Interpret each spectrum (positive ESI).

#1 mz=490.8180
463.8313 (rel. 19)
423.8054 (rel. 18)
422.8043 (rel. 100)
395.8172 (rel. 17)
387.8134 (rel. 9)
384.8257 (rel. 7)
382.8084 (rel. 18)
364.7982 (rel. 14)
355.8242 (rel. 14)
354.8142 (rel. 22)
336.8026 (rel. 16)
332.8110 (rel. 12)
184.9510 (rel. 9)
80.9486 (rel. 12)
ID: Likely inorganic or metal-containing ion. Estimated probability 0.80. Elutes at 6.7 min.

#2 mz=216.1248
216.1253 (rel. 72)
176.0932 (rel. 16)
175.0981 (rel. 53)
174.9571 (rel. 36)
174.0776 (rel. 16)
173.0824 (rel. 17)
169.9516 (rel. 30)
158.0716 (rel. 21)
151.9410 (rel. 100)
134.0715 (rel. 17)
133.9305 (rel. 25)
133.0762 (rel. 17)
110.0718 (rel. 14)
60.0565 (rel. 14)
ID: Losses from the precursor: C3H6 to 174.0776. Tentative composition C11H14N5+. The call may need more than this one scan. Estimated probability 0.80. Elutes at 6.7 min.

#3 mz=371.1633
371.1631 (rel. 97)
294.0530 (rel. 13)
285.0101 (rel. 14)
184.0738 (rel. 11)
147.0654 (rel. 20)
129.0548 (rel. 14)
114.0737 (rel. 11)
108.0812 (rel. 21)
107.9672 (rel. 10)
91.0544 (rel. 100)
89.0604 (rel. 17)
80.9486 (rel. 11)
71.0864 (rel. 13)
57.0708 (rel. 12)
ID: Tentative composition C23H24NaO3+. Possibly formed in the source. Estimated probability 0.53. Elutes at 6.8 min.

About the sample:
Instrument: Q Exactive Plus
Run type: pooled QC
Title: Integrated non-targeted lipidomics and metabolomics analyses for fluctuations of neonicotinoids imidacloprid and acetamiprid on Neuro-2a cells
